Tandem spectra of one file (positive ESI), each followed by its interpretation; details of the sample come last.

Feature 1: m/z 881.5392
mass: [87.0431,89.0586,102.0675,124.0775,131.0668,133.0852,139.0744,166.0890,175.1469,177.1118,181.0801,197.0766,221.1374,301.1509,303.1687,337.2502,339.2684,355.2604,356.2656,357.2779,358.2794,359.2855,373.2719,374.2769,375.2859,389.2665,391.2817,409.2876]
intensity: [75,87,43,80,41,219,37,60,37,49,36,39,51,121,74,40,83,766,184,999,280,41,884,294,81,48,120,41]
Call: Low-mass fragments fit 89.0586 C4H9O2+, 87.0431 C4H7O2+. Retention time: 321 s.

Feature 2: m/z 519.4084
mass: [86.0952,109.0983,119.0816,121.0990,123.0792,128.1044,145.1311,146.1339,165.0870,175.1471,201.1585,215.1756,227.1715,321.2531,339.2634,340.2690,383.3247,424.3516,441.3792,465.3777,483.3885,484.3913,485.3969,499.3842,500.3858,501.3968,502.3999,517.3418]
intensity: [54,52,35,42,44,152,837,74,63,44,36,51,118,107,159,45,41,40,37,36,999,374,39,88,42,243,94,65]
annotation: ["C5H12N+",null,null,"C9H13+","C8H11O+",null,"C7H17N2O+",null,"C5H13N2O4+","C13H19+",null,"C11H23N2O2+",null,"C19H33N2O2+ loss of C12H22O2","C19H35N2O3+ loss of C12H20O",null,"C22H43N2O3+ loss of C9H12O",null,null,null,"C31H51N2O2+ loss of 2 H2O",null,null,null,null,null,null,null]
Call: Ion C31H55N2O4+, likely [M+H]+ of C31H54N2O4; structure open. Likely class: Steroids and steroid derivatives. Estimated probability 0.88. Retention time: 337 s.
Candidates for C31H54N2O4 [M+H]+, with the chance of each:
CC(=O)NCCCCCNC(=O)CCC(C)C1CCC2C3CCC4CC(O)CCC4(C)C3CC(O)C12C (in silico): 0.20
CC(=O)NCCCCCNC(=O)CCC(C)C1CCC2C3CC(O)C4CC(O)CCC4(C)C3CCC12C (in silico): 0.04
not listed: 0.76

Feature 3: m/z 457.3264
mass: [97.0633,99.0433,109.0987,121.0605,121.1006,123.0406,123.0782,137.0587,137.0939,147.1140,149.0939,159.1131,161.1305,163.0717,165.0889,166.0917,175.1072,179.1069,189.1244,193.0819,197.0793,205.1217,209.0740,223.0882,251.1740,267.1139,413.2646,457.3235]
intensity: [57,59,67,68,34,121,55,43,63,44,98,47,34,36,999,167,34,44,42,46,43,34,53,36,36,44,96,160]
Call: Candidate ion formulas, none certain: C24H45N2O6+ (85% of fragment height). Top candidate: [M+H]+ of C24H44N2O6. Under C24H45N2O6+: fragment formulas: 413.2646 C21H37N2O6+, 209.0740 C6H13N2O6+, 197.0793 C10H13O4+, 193.0819 C6H13N2O5+, 179.1069 C11H15O2+, 165.0889 C10H13O2+, 159.1131 C7H15N2O2+, 149.0939 C10H13O+, 147.1140 C6H15N2O2+, 137.0939 C9H13O+, 137.0587 C8H9O2+, 123.0782 C8H11O+, 123.0406 C2H7N2O4+, 121.0605 C3H9N2O3+, 99.0433 C5H7O2+, 97.0633 C6H9O+. Retention time: 347 s.

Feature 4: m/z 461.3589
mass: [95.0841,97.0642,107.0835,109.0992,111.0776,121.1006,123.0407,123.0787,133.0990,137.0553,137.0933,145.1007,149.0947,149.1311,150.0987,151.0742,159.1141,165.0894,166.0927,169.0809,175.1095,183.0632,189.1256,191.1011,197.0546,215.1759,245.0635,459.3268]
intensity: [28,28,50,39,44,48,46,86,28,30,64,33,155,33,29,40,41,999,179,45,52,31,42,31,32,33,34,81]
annotation: [null,null,"C8H11+",null,null,"C9H13+",null,"C8H11O+",null,null,null,null,"C10H13O+",null,null,"C9H11O2+",null,"C10H13O2+",null,null,"C12H15O+",null,"C13H17O+",null,null,null,null,null]
Call: Ion C29H49O4+, likely [M+H]+ of C29H48O4; structure open. Likely class: Prenol lipids. Estimated probability 0.79. Retention time: 353 s.
Candidates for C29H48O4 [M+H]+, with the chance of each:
13'-carboxy-alpha-tocopherol, Cc1c(C)c2c(c(C)c1O)CCC(C)(CCCC(C)CCCC(C)CCCC(C)C(=O)O)O2: 0.47
Cc1c(O)cc2c(c1C)OC(C)(CCCC(C)C(CCC(C)CCCC(C)C)C(=O)O)CC2: 0.05
not listed: 0.48

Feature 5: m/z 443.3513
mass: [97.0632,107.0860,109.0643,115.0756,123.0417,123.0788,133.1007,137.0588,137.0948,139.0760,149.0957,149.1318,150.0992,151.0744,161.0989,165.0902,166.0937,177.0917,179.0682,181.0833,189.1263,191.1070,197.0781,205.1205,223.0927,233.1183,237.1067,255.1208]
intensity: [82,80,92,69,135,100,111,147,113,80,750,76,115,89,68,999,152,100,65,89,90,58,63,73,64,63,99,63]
annotation: ["C6H9O+","C8H11+","C7H9O+","C6H11O2+","C7H7O2+","C8H11O+","C10H13+","C8H9O2+","C9H13O+","C8H11O2+","C10H13O+","C11H17+",null,"C9H11O2+",null,"C10H13O2+",null,"C11H13O2+","C10H11O3+","C10H13O3+","C13H17O+","C12H15O2+",null,"C13H17O2+",null,"C14H17O3+",null,null]
Call: Ion formula probably C29H47O3+. Estimated probability 0.52. Retention time: 375 s.
Candidates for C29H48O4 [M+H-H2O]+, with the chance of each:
13'-carboxy-alpha-tocopherol, Cc1c(C)c2c(c(C)c1O)CCC(C)(CCCC(C)CCCC(C)CCCC(C)C(=O)O)O2: 0.12
not listed: 0.88

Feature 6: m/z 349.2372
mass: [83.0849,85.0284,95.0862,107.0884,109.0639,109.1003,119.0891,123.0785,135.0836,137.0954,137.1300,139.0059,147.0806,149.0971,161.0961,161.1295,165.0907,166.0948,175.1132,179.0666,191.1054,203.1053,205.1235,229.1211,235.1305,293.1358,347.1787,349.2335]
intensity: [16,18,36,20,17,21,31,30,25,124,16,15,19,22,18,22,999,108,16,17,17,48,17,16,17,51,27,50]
annotation: [null,null,null,null,null,null,null,null,null,"C9H13O+",null,null,null,null,null,null,"C10H13O2+ loss of C11H20O2",null,null,null,null,"C13H15O2+ loss of C8H18O2",null,null,null,null,null,"precursor"]
Call: Tentatively 7'-Carboxy-alpha-chromanol, Cc1c(C)c2c(c(C)c1O)CCC(C)(CCCC(C)CCC(=O)O)O2 or a related isomer (C21H32O4, [M+H]+). Estimated probability 0.51. Retention time: 378 s.
Candidates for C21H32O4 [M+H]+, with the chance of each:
7'-Carboxy-alpha-chromanol, Cc1c(C)c2c(c(C)c1O)CCC(C)(CCCC(C)CCC(=O)O)O2: 0.37
not listed: 0.63

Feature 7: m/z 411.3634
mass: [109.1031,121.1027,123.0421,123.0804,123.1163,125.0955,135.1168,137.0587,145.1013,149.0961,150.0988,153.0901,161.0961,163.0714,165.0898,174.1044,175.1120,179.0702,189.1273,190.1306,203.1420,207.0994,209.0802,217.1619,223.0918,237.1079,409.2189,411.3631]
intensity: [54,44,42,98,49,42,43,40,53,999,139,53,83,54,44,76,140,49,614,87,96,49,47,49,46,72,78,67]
annotation: [null,null,null,"C8H11O+","C9H15+","C8H13O+","C10H15+",null,"C11H13+","C10H13O+",null,null,"C11H13O+",null,null,null,"C12H15O+",null,"C13H17O+",null,"C14H19O+",null,null,null,null,null,null,"precursor"]
Call: Ion C29H47O+, likely [M+H]+ of C29H46O; structure open. Estimated probability 0.75. Retention time: 380 s.
Candidates, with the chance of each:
CC(C)=CCCC(C)CCCC(C)=CCCC1(C)CCc2cc(C)c(C)c(C)c2O1 as [M+H]+: 0.09
CC(C)=CCCC(C)CCCC(C)CCCC1(C)CCc2c(C)c(O)c(C)c(C)c2O1 as [M+H-H2O]+: 0.06
CC(C)=CCCC(C)CCCC(C)=CCCC1(C)CCc2c(C)cc(C)c(C)c2O1 as [M+H]+ (in silico): 0.03
not listed: 0.82

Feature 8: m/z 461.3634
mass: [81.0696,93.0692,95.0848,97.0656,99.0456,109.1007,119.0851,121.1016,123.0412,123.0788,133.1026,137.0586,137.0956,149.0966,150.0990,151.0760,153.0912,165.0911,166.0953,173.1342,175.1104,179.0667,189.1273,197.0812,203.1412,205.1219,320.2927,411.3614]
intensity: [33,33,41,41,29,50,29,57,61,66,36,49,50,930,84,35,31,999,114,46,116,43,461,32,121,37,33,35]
annotation: [null,null,"C7H11+","C6H9O+",null,"C8H13+",null,"C9H13+",null,"C8H11O+",null,"C8H9O2+","C9H13O+","C10H13O+",null,null,null,"C10H13O2+",null,null,"C12H15O+",null,"C13H17O+",null,"C14H19O+",null,null,null]
Call: Ion C29H49O4+, likely [M+H]+ of C29H48O4; structure open. Estimated probability 0.70. Retention time: 380 s.
Candidates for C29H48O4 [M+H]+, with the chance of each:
13'-carboxy-alpha-tocopherol, Cc1c(C)c2c(c(C)c1O)CCC(C)(CCCC(C)CCCC(C)CCCC(C)C(=O)O)O2: 0.30
CCCC(Oc1c(C)c(C)c2c(c1C)CCC(C)(CCCC(C)CCCC(C)C)O2)C(=O)O: 0.03
not listed: 0.67

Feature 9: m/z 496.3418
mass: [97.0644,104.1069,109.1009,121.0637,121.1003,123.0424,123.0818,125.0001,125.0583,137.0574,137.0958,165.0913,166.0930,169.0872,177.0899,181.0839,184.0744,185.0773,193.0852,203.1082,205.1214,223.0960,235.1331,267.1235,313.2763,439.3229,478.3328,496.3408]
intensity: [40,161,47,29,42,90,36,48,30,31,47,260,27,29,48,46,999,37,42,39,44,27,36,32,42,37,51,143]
annotation: [null,"C5H14NO+","C8H13+",null,"C9H13+","C7H7O2+",null,"C2H6O4P+",null,null,"C9H13O+","C10H13O2+",null,null,"C11H13O2+","C10H13O3+",null,null,"C11H13O3+",null,"C13H17O2+",null,null,null,null,null,"C24H49NO6P+ loss of H2O","precursor"]
Call: Ion formula probably C24H51NO7P+. Likely class: Glycerophospholipids. Estimated probability 0.54. Retention time: 385 s.

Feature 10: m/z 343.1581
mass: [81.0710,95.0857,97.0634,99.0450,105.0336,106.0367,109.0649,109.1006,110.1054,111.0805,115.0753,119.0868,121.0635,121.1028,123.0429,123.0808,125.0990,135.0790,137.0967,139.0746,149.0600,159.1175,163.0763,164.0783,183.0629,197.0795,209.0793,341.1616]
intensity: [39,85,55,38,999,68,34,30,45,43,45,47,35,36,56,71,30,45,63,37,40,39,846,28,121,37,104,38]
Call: Low-mass fragments fit 95.0857 C7H11+. Candidate ion formulas, none certain: C13H27O10+ (89% of fragment height). Retention time: 390 s.

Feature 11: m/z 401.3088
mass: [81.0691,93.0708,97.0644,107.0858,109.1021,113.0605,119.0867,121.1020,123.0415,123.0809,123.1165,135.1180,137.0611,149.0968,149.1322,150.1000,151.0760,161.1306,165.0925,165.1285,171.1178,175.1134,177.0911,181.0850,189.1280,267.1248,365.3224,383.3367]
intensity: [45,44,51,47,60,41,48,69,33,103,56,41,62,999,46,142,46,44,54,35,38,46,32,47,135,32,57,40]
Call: Low-mass fragments fit 121.1020 C9H13+, 109.1021 C8H13+. Candidate ion formulas, none certain: C23H45O3S+ (89% of fragment height). Retention time: 392 s.

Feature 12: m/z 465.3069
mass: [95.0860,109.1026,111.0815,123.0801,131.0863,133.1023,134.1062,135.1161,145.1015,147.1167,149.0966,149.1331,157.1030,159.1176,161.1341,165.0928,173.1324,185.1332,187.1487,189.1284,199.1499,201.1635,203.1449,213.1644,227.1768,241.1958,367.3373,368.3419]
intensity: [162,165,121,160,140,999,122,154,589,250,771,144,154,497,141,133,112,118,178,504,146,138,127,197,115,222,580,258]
annotation: ["C7H11+","C8H13+","C7H11O+","C8H11O+","C10H11+",null,null,"C10H15+","C11H13+","C11H15+","C10H13O+","C11H17+","C9H17S+","C12H15+","C9H21S+","C7H17O2S+","C13H17+",null,null,null,"C12H23S+","C15H21+","C11H23OS+",null,"C17H23+",null,"C27H43+ loss of H2O4S",null]
Call: Ion formula probably C27H45O4S+. A better scan would help confirm this. Estimated probability 0.74. Retention time: 395 s.

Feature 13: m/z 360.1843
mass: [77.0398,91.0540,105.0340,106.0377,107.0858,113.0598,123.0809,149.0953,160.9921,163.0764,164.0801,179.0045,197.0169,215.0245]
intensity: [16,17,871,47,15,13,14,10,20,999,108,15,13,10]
annotation: [null,null,"C7H5O+",null,null,null,null,null,null,"C10H11O2+ loss of C10H15NO3",null,null,null,null]
Call: Likely Di(propylene glycol) dibenzoate, CC(COCC(C)OC(=O)c1ccccc1)OC(=O)c1ccccc1 or a close isomer (C20H22O5, [M+NH4]+). Likely class: Benzene and substituted derivatives. Estimated probability 0.83. Retention time: 398 s.
Candidates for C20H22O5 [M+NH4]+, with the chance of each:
Di(propylene glycol) dibenzoate, CC(COCC(C)OC(=O)c1ccccc1)OC(=O)c1ccccc1: 0.31
2-(2-benzoyloxypropoxy)propyl benzoate, CC(COC(=O)c1ccccc1)OCC(C)OC(=O)c1ccccc1: 0.14
2-(1-benzoyloxypropan-2-yloxy)propyl benzoate, CC(COC(=O)c1ccccc1)OC(C)COC(=O)c1ccccc1: 0.06
3-(3-benzoyloxypropoxy)propyl benzoate, O=C(OCCCOCCCOC(=O)c1ccccc1)c1ccccc1: 0.04
not listed: 0.45

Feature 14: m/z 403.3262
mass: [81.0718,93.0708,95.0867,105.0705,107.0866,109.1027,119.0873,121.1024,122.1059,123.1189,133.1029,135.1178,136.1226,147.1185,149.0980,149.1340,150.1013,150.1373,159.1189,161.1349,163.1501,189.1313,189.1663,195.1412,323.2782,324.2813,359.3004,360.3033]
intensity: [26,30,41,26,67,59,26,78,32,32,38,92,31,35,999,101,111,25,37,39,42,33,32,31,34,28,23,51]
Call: Low-mass fragments fit 135.1178 C10H15+, 121.1024 C9H13+, 107.0866 C8H11+. Retention time: 408 s.

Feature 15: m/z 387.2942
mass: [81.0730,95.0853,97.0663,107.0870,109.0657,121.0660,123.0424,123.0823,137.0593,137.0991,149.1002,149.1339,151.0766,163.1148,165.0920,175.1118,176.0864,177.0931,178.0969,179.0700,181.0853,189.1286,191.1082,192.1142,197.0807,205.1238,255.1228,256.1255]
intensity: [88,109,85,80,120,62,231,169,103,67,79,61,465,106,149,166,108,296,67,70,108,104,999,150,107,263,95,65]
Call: Low-mass fragments fit 107.0870 C8H11+, 97.0663 C6H9O+. Candidate ion formulas, none certain: C22H43O3S+ (84% of fragment height). Retention time: 443 s.

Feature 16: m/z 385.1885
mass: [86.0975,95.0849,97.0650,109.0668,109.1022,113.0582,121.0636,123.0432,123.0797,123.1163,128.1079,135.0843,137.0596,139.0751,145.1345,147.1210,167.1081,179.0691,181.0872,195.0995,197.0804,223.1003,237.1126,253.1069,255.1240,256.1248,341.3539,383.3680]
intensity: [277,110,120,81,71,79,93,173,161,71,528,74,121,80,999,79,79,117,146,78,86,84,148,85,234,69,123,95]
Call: Low-mass fragments fit 145.1345 C7H17N2O+, 109.1022 C8H13+, 86.0975 C5H12N+. Retention time: 450 s.

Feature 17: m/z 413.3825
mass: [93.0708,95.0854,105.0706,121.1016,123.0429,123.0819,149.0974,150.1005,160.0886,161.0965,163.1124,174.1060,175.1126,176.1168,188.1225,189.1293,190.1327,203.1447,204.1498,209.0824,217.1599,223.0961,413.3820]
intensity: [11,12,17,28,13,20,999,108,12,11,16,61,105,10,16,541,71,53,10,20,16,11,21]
annotation: [null,null,null,null,null,null,"C10H13O+",null,null,null,null,null,"C12H15O+",null,null,null,null,"C14H19O+",null,null,null,null,null]
Call: Likely alpha-Tocopherol, Cc1c(C)c2c(c(C)c1O)CCC(C)(CCCC(C)CCCC(C)CCCC(C)C)O2 or a close isomer (C29H50O2, [M+H-H2O]+). Likely class: Prenol lipids. Estimated probability 0.78. Retention time: 467 s.
Candidates, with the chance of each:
alpha-Tocopherol, Cc1c(C)c2c(c(C)c1O)CCC(C)(CCCC(C)CCCC(C)CCCC(C)C)O2 as [M+H-H2O]+: 0.30
2,5,7,8-tetramethyl-2-(4,8,12-trimethyltridecyl)chromene, Cc1cc(C)c2c(c1C)OC(C)(CCCC(C)CCCC(C)CCCC(C)C)C=C2 as [M+H]+ (in silico): 0.04
2-hexadecyl-2,5,7,8-tetramethyl-3,4-dihydrochromen-6-ol, CCCCCCCCCCCCCCCCC1(C)CCc2c(C)c(O)c(C)c(C)c2O1 as [M+H-H2O]+: 0.03
Cc1cc(C)c2c(c1C)OC(C)(CCCC(C)CCCC(C)CCCC(C)C)C(O)C2 as [M+H-H2O]+: 0.03
Cc1c(C)c2c(c(C)c1O)CC(C)(CCCC(C)CCCC(C)CCCC(C)C)OC2 as [M+H-H2O]+: 0.03
not listed: 0.57

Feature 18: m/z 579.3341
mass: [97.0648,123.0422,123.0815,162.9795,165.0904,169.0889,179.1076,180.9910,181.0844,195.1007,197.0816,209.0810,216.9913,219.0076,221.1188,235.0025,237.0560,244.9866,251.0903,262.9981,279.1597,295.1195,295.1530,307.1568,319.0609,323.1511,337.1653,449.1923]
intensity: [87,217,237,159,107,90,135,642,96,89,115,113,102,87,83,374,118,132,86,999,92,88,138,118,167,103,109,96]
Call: No annotation. Retention time: 483 s.

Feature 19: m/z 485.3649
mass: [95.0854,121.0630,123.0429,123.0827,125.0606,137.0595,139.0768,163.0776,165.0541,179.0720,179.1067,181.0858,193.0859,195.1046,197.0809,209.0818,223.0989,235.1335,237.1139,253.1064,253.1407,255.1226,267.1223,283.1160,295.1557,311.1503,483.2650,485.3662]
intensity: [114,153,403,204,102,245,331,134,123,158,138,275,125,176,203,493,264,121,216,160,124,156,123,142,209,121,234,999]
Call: Unassigned. Retention time: 486 s.

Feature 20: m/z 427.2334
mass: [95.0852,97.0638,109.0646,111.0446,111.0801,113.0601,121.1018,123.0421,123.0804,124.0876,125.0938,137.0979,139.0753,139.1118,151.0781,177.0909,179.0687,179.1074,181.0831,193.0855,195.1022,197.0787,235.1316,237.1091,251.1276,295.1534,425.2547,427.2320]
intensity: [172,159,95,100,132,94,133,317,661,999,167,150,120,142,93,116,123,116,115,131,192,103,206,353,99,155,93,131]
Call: Low-mass fragments fit 121.1018 C9H13+. Candidate ion formulas, none certain: C22H35O8+ (96% of fragment height). Retention time: 672 s.

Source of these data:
Species: Homo sapiens
Mass spectrometer: maXis
Run details: extract: 90% ethanol, resuspended in 50% methanol; method: C18 RP-UHPLC, positive ESI, Bruker maXis Impact HD; material: feces (swab extract)
Title: feeding study
Keywords: human, fecal, swab wash test
